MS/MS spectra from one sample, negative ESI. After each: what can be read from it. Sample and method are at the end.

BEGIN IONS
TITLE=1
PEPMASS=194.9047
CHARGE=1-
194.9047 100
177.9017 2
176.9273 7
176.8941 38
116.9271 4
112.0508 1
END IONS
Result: Likely inorganic or metal-containing ion. tR 0.3 min. Energy setting: 35.

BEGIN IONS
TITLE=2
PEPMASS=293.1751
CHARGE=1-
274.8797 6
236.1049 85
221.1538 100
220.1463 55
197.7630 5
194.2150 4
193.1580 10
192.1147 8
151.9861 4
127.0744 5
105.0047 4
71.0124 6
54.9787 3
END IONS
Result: Tentatively CC(C)(C)C1=CC(O)(CCC(=O)O)C=C(C(C)(C)C)C1=O or a related isomer (C17H26O4, [M-H]-). Likely class: Prenol lipids. tR 0.4 min. Energy setting: 35.
Peak assignments: 236.1049 C13H16O4-•; 221.1538 C14H21O2- loss of C3H4O2; 220.1463 C14H20O2-•
Chance of each structure for C17H26O4 [M-H]-: 0.34 CC(C)(C)C1=CC(O)(CCC(=O)O)C=C(C(C)(C)C)C1=O; 0.10 2-(3,5-ditert-butyl-4-hydroxyphenoxy)propanoic acid, CC(Oc1cc(C(C)(C)C)c(O)c(C(C)(C)C)c1)C(=O)O; 0.56 not listed

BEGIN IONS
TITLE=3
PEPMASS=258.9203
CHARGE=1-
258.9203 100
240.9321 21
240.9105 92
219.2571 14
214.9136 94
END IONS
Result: Likely inorganic or metal-containing ion. tR 0.4 min. Energy setting: 35.

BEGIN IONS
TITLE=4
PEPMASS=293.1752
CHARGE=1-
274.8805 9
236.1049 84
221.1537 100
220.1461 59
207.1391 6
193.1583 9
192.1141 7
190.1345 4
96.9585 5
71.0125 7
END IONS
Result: Likely formula C17H26O4 ([M-H]-, ion C17H25O4-). A better scan would help confirm this. tR 0.9 min. Energy setting: 35.
Peak assignments: 236.1049 C13H16O4-•; 220.1461 C14H20O2-•; 207.1391 C13H19O2- loss of C4H6O2
Chance of each structure for C17H26O4 [M-H]-: 0.33 CC(C)(C)C1=CC(O)(CCC(=O)O)C=C(C(C)(C)C)C1=O; 0.04 CCOC(=O)C1=CC(O)(C(C)(C)C)C(=O)C(C(C)(C)C)=C1; 0.04 (3,5-ditert-butyl-4-hydroxyphenyl) 3-hydroxypropanoate, CC(C)(C)c1cc(OC(=O)CCO)cc(C(C)(C)C)c1O; 0.59 not listed

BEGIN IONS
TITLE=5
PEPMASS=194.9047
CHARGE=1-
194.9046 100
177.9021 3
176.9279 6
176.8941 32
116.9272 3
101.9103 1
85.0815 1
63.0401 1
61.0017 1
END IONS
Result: Likely inorganic or metal-containing ion. tR 1.2 min. Energy setting: 35.

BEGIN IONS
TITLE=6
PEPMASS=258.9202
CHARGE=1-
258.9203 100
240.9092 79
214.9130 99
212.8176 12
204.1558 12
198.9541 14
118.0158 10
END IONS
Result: Likely inorganic or metal-containing ion. tR 1.4 min. Energy setting: 35.

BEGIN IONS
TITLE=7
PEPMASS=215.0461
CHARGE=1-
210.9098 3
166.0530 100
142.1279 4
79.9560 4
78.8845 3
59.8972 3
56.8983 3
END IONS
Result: Ranked ion formulas (unconfirmed): C11H7N2O3-, score 0.82. Top candidate: [M-H]- of C11H8N2O3. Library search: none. tR 1.5 min. Energy setting: 35.

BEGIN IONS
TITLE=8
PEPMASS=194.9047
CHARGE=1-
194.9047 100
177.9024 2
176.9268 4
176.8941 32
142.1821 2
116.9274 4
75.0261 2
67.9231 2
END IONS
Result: Likely inorganic or metal-containing ion. tR 1.6 min. Energy setting: 35.

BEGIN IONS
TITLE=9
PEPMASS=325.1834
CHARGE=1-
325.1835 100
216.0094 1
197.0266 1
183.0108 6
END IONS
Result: The ion is C18H29O3S-. A better scan would help confirm this. tR 1.6 min. Energy setting: 35.

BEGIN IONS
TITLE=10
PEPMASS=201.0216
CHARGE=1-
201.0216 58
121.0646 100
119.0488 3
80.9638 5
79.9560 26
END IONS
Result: The ion is C8H9O4S-. A better scan would help confirm this. tR 1.8 min. Energy setting: 35.

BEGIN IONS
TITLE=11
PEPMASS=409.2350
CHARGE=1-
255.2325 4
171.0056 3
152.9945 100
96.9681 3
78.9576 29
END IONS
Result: Ranked ion formulas (unconfirmed): C21H33N2O6-, score 0.14. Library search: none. tR 2.0 min. Energy setting: 35.

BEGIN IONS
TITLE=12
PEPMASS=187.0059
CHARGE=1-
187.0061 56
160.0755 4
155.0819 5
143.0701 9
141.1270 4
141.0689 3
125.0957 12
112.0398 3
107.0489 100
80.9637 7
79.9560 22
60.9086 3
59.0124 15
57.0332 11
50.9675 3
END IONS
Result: Best ion formula, uncertain: C7H7O4S-. The call may need more than this one scan. tR 2.1 min. Energy setting: 35.

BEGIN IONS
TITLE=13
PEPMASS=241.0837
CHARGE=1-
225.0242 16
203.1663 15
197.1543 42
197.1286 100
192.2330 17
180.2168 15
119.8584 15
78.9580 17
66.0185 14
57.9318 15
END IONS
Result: The ion is C8H18O6P-. A better scan would help confirm this. Some main peaks are unassigned, so the spectrum may be mixed. The spectrum may be mixed. tR 2.2 min. Energy setting: 35.

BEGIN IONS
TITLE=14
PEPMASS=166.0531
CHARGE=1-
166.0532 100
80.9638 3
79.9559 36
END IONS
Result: Likely inorganic or metal-containing ion. A better scan would help confirm this. tR 2.2 min. Energy setting: 35.

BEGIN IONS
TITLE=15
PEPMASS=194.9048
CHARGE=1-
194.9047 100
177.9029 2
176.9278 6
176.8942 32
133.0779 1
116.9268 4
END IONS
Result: Likely inorganic or metal-containing ion. tR 2.5 min. Energy setting: 35.

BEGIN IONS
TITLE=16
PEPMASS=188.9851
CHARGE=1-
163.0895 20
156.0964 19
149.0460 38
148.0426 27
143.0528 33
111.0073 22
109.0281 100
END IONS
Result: Likely formula C6H6O5S ([M-H]-, ion C6H5O5S-). Some main peaks are unassigned, so the spectrum may be mixed. tR 2.5 min. Energy setting: 35.

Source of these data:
Source: Mus musculus
Instrument: Thermo Q Exactive Orbitrap
Preparation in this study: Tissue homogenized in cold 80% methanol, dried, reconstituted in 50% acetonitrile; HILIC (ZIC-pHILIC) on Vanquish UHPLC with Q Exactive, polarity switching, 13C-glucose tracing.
Sample: material: placenta; method: HILIC, polarity switching, 13C-glucose tracing; genotype: wild type; chromatography: HILIC; SeQuant ZIC-HILIC (150 x 2.1mm,5um)
Study: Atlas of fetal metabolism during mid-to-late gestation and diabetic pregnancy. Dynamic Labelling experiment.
